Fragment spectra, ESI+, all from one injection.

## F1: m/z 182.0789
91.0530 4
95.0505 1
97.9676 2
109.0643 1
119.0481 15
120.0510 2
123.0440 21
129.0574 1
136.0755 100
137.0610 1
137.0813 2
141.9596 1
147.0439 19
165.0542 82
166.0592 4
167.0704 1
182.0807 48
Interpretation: Ion formula probably C7H13NNaO3+. This scan alone may not settle the call. Observed at 35 s.

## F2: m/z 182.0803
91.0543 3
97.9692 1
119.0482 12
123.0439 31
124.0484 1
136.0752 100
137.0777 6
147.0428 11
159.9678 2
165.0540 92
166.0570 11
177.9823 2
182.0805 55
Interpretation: Precursor loses NH3 to 165.0540, H2O + NH3 to 147.0428, CH2O2 to 136.0752. By mass alone: 136.0752 C8H10NO+, 123.0439 C7H7O2+. Observed at 35 s.

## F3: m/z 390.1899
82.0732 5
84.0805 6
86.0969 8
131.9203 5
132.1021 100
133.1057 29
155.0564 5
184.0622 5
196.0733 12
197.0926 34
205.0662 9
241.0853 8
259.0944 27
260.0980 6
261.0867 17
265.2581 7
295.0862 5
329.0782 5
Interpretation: By mass alone: 132.1021 C6H14NO2+, 84.0805 C5H10N+. Observed at 38 s.

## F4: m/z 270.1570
120.0825 1
123.0582 1
125.0705 1
132.9892 1
137.0430 1
141.0659 6 C6H9N2O2+
165.1036 3
182.1282 1
183.1140 5
187.0226 1
210.0253 1
210.1233 2
211.1081 56 C10H15N2O3+ (CH5N3 lost)
212.1099 7
213.1105 2
228.1331 2
253.1314 2
270.1570 100 C11H20N5O3+ (precursor)
Interpretation: Likely formula C11H19N5O3 ([M+H]+, ion C11H20N5O3+). This scan alone may not settle the call. (p = 0.81). Observed at 39 s.

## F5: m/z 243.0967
84.0429 14
86.0583 48
97.1015 4
132.0655 49 C5H10NO3+
133.0681 8
141.0661 10 C6H9N2O2+
146.9532 4
156.9188 6
173.0717 5
197.0936 32
198.0971 11
213.1136 5
225.0497 4
225.0872 100 C10H13N2O4+ (H2O lost)
225.1269 7
226.0916 19
227.1071 6
243.0978 98 C10H15N2O5+ (precursor)
Interpretation: Ion formula probably C10H15N2O5+. This scan alone may not settle the call. (p = 0.74). Observed at 41 s.
Possible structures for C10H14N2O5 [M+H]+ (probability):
- Thymidine, Cc1cn(C2CC(O)C(CO)O2)c(=O)[nH]c1=O, p=0.13
- not listed, p=0.87

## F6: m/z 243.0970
84.0435 14 C4H6NO+
84.0801 3
86.0315 4
86.0604 42 C4H8NO+
116.0713 7 C5H10NO2+
132.0644 31 C5H10NO3+
141.0662 8 C6H9N2O2+
151.0809 4
169.0976 6 C8H13N2O2+ (C2H2O3 lost)
182.1153 4
197.0910 70 C9H13N2O3+ (CH2O2 lost)
198.0976 6
218.0049 4
225.0495 4
225.0882 100
226.0916 7
227.0998 12
243.0971 68 C10H15N2O5+ (precursor)
Interpretation: Likely formula C10H14N2O5 ([M+H]+, ion C10H15N2O5+). This scan alone may not settle the call. (p = 0.89). Observed at 42 s.
Possible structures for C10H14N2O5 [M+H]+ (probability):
- Thymidine, Cc1cn(C2CC(O)C(CO)O2)c(=O)[nH]c1=O, p=0.25
- not listed, p=0.75

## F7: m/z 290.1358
116.0694 21
117.0773 15
141.1065 7
143.1184 11 C7H15N2O+
145.0664 22
151.0602 8 C5H11O5+
159.0210 9
165.0667 7
172.1493 7
175.1046 8
187.1067 100 C8H15N2O3+
215.1011 25
215.2000 10
216.0363 12 C7H8N2O6+•
227.2042 9
270.1039 8
288.1174 7
290.1325 36 C11H20N3O6+ (precursor)
Interpretation: Ion formula probably C11H20N3O6+. This scan alone may not settle the call. (p = 0.63). Observed at 43 s.
Possible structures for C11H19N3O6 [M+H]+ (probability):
- Asp-Gly-Val, CC(C)C(NC(=O)CNC(=O)C(N)CC(=O)O)C(=O)O, p=0.26
- not listed, p=0.74

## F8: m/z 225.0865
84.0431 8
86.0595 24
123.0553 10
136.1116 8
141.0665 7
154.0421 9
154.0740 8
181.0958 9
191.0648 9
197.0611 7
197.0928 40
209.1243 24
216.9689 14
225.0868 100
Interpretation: Ion formula probably C10H13N2O4+. The call may need more than this one scan. Observed at 48 s.

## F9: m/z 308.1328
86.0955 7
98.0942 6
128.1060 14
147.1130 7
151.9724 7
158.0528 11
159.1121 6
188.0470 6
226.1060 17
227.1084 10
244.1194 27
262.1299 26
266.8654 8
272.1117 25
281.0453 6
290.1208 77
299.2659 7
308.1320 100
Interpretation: Ion formula probably C12H22NO8+. This scan alone may not settle the call. Observed at 50 s.

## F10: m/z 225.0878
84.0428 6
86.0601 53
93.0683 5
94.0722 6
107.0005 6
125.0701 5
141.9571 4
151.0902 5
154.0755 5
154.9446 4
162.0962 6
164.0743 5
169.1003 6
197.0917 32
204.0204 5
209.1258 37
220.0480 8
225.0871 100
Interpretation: Precursor loses CO to 197.0917. By mass alone: 86.0601 C4H8NO+. Observed at 51 s.

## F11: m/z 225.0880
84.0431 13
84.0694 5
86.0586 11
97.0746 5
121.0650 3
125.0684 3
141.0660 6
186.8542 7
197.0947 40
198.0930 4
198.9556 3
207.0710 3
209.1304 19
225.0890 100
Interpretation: Precursor loses C2H8NO4P to 84.0694. By mass alone: 141.0660 C6H9N2O2+, 121.0650 C8H9O+. Observed at 52 s.

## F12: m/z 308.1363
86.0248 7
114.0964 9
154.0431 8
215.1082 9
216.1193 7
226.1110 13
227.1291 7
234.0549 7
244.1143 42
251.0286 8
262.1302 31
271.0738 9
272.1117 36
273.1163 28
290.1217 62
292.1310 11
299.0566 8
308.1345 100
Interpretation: Precursor loses CH2O2 to 262.1302. Observed at 54 s.

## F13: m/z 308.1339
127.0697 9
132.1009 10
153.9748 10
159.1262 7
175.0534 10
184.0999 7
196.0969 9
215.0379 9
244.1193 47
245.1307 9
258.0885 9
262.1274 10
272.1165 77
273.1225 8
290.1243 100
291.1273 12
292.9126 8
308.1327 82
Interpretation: Likely formula C12H21NO8 ([M+H]+, ion C12H22NO8+). Observed at 55 s.

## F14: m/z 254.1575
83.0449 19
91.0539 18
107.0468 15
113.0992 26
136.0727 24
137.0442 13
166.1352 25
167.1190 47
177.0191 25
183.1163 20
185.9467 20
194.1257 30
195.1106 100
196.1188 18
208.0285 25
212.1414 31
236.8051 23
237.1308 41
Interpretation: Precursor loses NH3 to 237.1308. By mass alone: 91.0539 C7H7+. Observed at 57 s.

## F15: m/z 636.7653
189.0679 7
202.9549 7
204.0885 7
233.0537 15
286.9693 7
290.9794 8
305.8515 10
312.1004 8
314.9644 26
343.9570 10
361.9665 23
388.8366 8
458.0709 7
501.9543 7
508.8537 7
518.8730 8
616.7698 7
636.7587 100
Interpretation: Reads as inorganic or metal-containing ion. (p = 0.65). Observed at 64 s.

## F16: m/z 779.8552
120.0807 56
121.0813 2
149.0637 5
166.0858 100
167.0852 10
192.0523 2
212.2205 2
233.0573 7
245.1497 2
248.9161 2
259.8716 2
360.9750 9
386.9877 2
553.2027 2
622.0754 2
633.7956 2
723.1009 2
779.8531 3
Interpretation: By mass alone: 166.0858 C9H12NO2+, 120.0807 C8H10N+. Observed at 67 s.

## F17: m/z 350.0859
140.0152 17
166.0888 4
174.0537 60 C10H8NO2+
182.0322 5
183.0296 3
210.0507 6
245.0658 5 C10H13O7+
254.0404 5
271.0736 24
300.9886 5
312.0647 4
316.9841 6
337.3491 8
350.0840 100 C14H17NNaO8+ (precursor)
Interpretation: Tentatively Acetaminophen glucuronide, CC(=O)Nc1ccc(OC2OC(C(=O)O)C(O)C(O)C2O)cc1 or a related isomer (C14H17NO8, [M+Na]+). Class: Organooxygen compounds. This scan alone may not settle the call. (p = 0.68). Observed at 79 s.
Possible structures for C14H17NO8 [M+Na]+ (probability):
- Acetaminophen glucuronide, CC(=O)Nc1ccc(OC2OC(C(=O)O)C(O)C(O)C2O)cc1, p=0.68
- CC(=O)Nc1ccccc1OC1OC(C(=O)O)C(O)C(O)C1O, p=0.03
- CC(=O)Nc1cccc(OC2OC(C(=O)O)C(O)C(O)C2O)c1 (in silico), p=0.03
- not listed, p=0.26

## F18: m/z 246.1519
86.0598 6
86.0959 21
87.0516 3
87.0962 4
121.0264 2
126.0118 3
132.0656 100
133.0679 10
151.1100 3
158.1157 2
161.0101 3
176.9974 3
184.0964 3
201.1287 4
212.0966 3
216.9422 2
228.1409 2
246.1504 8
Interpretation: By mass alone: 86.0959 C5H12N+, 86.0598 C4H8NO+. Observed at 81 s.

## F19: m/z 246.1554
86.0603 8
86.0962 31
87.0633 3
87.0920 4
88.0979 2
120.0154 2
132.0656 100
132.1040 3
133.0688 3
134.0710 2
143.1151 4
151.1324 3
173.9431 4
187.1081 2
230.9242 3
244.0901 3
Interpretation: Unassigned. Observed at 82 s.

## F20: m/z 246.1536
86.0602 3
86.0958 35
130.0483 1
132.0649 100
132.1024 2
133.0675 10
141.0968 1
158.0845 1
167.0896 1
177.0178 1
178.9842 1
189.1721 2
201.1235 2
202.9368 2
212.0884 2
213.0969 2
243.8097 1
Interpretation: By mass alone: 86.0958 C5H12N+. Observed at 89 s.

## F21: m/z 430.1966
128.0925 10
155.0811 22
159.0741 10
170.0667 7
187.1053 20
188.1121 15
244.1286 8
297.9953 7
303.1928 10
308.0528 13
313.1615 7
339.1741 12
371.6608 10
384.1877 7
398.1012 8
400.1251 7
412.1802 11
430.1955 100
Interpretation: By mass alone: 155.0811 C7H11N2O2+. Observed at 95 s.

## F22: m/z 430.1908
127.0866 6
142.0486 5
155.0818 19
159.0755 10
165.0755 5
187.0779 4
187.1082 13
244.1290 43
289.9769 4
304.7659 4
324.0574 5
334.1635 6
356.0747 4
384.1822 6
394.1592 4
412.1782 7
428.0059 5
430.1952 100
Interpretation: Precursor loses H2O to 412.1782. By mass alone: 165.0755 C6H13O5+, 127.0866 C6H11N2O+. Observed at 97 s.

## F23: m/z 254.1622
122.0992 2
125.0740 8
133.0472 2
137.0672 2
139.0778 3
140.9857 2
167.1193 5
169.1284 3
193.1012 3
194.1262 6
195.1121 63 C10H15N2O2+ (CH5N3 lost)
196.1165 7
211.0054 4
213.1457 2
237.1365 8
238.1318 2
239.1467 2
254.1615 100 C11H20N5O2+ (precursor)
Interpretation: Tentatively Verpacamide A, NC(N)=NCCCC1NC(=O)C2CCCN2C1=O or a related isomer (C11H19N5O2, [M+H]+). This scan alone may not settle the call. (p = 0.53). Observed at 105 s.
Possible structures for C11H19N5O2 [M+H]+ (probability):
- Verpacamide A, NC(N)=NCCCC1NC(=O)C2CCCN2C1=O, p=0.53
- not listed, p=0.47

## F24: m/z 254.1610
83.0840 4
120.0682 3
124.0785 4
125.0774 3
126.0726 7
154.0172 3
167.1169 25 C9H15N2O+ (C2H5N3O lost)
172.9496 3
185.9203 3
194.1277 9 C10H16N3O+ (CH4N2O lost)
194.1934 5
195.1108 87 C8H13N5O+•
196.1163 29
197.1273 4 C10H17N2O2+ (CH3N3 lost)
212.1453 6
237.1359 7
239.1521 4
254.1603 100 C11H20N5O2+ (precursor)
Interpretation: Tentatively Verpacamide A, NC(N)=NCCCC1NC(=O)C2CCCN2C1=O or a related isomer (C11H19N5O2, [M+H]+). This scan alone may not settle the call. (p = 0.62). Observed at 107 s.
Possible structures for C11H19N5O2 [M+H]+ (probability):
- Verpacamide A, NC(N)=NCCCC1NC(=O)C2CCCN2C1=O, p=0.62
- not listed, p=0.38

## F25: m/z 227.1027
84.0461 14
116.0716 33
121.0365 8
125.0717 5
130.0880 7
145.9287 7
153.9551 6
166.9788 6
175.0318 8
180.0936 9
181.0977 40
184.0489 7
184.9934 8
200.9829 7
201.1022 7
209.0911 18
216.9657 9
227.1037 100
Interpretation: Precursor loses H2O to 209.0911, CH2O2 to 181.0977. Observed at 114 s.

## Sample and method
Source: Homo sapiens
MS platform: maXis
Study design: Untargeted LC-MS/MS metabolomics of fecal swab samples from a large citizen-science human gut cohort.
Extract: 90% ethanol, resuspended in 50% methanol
Material: feces
Clinical group: unhealthy (not otherwise specified)
Project: AmericanGut3K dataset
Keywords: Fecal
